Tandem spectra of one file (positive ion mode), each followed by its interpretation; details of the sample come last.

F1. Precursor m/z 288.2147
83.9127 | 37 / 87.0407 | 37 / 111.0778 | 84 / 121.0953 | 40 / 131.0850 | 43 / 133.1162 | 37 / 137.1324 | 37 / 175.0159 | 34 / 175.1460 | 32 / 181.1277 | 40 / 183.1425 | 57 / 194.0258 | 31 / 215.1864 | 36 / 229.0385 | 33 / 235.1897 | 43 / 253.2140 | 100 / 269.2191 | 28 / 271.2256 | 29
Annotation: No confident match or formula. tR 4.5 min.

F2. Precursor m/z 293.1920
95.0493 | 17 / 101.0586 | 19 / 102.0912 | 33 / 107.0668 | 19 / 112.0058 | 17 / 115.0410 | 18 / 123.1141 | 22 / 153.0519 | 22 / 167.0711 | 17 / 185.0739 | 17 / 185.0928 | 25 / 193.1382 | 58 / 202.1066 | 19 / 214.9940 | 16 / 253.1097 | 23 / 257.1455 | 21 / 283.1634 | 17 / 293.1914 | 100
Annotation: By mass alone: 95.0493 C6H7O+. tR 2.4 min.

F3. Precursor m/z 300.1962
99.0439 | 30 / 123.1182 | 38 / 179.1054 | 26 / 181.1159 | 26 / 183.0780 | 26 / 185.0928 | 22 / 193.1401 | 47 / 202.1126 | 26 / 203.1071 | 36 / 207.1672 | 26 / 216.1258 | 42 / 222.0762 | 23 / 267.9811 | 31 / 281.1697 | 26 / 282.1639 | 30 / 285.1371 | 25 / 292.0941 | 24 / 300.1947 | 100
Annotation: Tentative composition C19H26NO2+. Some main peaks are unassigned, so the spectrum may be mixed. tR 2.6 min.

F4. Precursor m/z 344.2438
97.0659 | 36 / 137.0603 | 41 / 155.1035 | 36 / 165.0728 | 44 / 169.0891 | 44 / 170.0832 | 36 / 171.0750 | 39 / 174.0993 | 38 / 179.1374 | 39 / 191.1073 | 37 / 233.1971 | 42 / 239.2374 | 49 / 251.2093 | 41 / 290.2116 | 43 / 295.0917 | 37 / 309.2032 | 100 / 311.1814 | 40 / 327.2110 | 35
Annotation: Precursor loses 3 H2O to 290.2116. By mass alone: 137.0603 C8H9O2+. tR 4.2 min.

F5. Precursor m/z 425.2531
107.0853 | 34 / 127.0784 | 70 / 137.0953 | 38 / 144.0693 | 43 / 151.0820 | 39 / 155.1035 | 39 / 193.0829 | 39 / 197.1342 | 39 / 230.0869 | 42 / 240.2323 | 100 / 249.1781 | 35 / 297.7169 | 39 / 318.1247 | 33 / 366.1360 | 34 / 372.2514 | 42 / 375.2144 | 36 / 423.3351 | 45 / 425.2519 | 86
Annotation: By mass alone: 107.0853 C8H11+. tR 4.7 min.

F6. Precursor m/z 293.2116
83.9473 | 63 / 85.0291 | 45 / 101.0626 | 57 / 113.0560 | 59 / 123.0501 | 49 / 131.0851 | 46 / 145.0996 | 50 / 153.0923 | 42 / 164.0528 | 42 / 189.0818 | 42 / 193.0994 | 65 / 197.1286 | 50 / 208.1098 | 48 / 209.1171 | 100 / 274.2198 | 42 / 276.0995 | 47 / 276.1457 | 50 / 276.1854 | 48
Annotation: Tentative composition C18H29O3+. Some main peaks are unassigned, so the spectrum may be mixed. tR 4.0 min.

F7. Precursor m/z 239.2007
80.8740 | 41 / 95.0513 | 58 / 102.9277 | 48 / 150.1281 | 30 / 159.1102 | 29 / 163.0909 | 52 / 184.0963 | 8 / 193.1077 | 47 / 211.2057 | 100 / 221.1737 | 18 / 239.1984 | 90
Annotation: Precursor loses CO to 211.2057. tR 5.1 min.

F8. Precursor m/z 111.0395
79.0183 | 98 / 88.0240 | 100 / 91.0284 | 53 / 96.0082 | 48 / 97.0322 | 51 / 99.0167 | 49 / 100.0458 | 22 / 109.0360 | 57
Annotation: Not annotated. tR 1.6 min.

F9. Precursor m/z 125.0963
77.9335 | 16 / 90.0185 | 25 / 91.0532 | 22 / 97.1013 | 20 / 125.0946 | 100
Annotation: C8H13O+; most likely C8H12O as [M+H]+. No structure assigned. tR 2.8 min.

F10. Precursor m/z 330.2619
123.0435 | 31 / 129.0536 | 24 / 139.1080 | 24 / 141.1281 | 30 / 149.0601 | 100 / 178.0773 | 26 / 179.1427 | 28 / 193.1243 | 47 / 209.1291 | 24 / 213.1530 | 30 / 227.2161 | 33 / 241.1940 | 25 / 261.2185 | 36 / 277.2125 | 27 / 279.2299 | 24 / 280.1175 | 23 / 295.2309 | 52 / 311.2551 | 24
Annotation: No confident match or formula. tR 5.4 min.

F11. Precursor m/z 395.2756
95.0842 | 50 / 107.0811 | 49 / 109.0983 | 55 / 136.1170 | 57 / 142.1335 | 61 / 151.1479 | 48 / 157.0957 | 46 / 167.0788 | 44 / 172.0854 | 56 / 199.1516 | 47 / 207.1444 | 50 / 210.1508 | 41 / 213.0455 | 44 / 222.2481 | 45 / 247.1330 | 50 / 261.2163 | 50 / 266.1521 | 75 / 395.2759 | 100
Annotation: By mass alone: 151.1479 C11H19+, 142.1335 C7H16N3+, 107.0811 C3H11N2O2+. tR 5.9 min.

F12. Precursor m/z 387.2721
95.0881 | 8 / 100.0499 | 9 (C3H6N3O+) / 116.0689 | 8 / 120.0824 | 10 / 123.1075 | 10 / 153.0603 | 7 / 178.1187 | 7 / 204.1199 | 7 / 205.1307 | 100 (C10H18N2NaO+) / 206.1360 | 20 / 286.0678 | 8 / 313.1202 | 8 / 316.2058 | 8 / 339.2053 | 9 / 348.0939 | 9 / 351.1828 | 7 / 357.1057 | 10 / 370.1448 | 9
Annotation: Tentative composition C20H36N4NaO2+. This scan alone may not settle the call. (p = 0.61). tR 3.4 min.

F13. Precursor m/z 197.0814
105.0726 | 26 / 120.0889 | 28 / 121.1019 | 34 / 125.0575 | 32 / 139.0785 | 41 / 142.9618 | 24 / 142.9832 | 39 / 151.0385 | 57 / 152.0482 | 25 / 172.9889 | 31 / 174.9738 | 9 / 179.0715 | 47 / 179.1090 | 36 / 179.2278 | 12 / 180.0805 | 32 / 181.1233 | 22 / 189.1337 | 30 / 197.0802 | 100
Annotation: Tentative composition C10H13O4+. Some main peaks are unassigned, so the spectrum may be mixed. tR 2.4 min.

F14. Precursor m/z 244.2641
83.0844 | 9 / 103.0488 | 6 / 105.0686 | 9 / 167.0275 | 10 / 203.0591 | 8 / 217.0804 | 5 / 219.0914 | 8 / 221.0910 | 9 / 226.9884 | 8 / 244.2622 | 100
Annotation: Tentative composition C15H34NO+. tR 5.0 min.

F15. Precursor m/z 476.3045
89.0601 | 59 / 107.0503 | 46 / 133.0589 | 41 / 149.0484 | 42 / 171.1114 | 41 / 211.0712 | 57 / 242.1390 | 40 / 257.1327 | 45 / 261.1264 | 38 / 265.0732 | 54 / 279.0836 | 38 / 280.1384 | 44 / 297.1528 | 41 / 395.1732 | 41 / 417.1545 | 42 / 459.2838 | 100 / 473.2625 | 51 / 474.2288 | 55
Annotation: By mass alone: 89.0601 C4H9O2+. tR 2.8 min.

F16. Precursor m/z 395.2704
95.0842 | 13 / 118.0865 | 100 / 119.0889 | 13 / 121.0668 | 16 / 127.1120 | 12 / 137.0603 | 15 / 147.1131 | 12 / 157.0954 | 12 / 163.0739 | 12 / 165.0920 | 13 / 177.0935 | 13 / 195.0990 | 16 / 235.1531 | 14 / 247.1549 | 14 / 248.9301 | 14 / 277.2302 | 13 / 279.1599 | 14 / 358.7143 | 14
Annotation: By mass alone: 147.1131 C6H15N2O2+, 137.0603 C8H9O2+, 127.1120 C8H15O+, 118.0865 C5H12NO2+. Tentative formulas, best first: C25H35N2O2+ 0.40. tR 4.2 min.

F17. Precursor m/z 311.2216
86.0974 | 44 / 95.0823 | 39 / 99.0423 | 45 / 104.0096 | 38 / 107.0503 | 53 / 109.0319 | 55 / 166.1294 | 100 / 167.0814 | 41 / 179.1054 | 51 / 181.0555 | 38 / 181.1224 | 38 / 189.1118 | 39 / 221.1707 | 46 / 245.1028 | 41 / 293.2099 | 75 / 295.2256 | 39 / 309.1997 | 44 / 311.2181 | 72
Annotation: Precursor loses H2O to 293.2099. tR 5.8 min.

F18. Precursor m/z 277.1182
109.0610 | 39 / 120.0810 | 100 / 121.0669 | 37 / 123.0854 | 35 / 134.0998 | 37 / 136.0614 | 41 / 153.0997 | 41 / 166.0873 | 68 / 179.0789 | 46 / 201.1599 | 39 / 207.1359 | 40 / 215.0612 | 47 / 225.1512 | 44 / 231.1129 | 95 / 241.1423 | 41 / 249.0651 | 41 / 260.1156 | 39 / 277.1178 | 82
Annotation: C14H17N2O4+; most likely C14H16N2O4 as [M+H]+. No structure assigned. Some main peaks are unassigned, so the spectrum may be mixed. tR 2.7 min.

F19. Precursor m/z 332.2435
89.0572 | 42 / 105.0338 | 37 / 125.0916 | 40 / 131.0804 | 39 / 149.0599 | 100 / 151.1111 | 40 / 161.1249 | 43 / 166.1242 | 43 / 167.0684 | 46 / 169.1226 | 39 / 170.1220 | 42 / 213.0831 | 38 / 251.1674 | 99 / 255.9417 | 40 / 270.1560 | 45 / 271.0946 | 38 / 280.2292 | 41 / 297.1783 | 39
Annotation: Tentative composition C17H34NO5+. Some main peaks are unassigned, so the spectrum may be mixed. tR 4.1 min.

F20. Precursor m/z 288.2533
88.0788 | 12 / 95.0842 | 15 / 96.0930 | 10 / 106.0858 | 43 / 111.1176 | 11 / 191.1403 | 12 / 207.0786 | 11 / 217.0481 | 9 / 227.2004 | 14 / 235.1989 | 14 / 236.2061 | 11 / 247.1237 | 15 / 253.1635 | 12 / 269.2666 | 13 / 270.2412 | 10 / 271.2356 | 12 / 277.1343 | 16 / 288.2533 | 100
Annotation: Likely Lauryl diethanolamide, CCCCCCCCCCCC(=O)N(CCO)CCO or a close isomer (C16H33NO3, [M+H]+). tR 5.4 min.

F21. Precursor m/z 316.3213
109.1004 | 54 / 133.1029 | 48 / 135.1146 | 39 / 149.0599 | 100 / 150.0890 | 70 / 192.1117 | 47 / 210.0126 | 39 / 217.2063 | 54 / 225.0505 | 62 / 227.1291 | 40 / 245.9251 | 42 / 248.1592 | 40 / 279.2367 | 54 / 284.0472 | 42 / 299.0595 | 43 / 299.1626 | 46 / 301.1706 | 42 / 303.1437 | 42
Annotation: No annotation. tR 5.7 min.

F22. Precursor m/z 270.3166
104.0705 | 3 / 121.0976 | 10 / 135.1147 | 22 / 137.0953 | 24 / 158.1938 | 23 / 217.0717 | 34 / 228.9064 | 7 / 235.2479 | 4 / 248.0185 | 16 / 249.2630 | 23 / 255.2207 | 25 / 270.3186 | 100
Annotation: Not annotated. tR 5.7 min.

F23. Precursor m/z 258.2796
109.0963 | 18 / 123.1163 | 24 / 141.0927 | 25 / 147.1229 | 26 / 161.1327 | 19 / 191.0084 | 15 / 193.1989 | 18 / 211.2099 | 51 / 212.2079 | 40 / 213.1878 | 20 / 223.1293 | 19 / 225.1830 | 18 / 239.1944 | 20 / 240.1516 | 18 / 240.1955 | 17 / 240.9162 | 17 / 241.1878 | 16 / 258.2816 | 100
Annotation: Unassigned. tR 5.0 min.

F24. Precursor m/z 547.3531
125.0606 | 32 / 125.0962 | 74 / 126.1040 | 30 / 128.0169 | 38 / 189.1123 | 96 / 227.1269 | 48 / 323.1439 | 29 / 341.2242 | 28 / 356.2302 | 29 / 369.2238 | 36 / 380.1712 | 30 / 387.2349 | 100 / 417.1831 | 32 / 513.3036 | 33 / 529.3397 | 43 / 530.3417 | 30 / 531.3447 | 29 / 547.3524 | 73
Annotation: By mass alone: 125.0962 C8H13O+. tR 5.2 min.

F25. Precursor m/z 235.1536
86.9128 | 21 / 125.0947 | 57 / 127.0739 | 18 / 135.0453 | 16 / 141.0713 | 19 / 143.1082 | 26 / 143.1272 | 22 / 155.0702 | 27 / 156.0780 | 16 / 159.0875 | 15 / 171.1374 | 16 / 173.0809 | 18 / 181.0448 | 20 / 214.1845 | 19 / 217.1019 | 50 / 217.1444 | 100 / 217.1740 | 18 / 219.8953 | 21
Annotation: Precursor loses CH2O2 + H2O to 171.1374. tR 2.8 min.

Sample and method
Species: Homo sapiens
Instrument: maXis
Extract: ethanol-water (1:1)
Clinical group: healthy
Material: skin swab
Method: C18 reverse phase, ESI positive, maXis
Study: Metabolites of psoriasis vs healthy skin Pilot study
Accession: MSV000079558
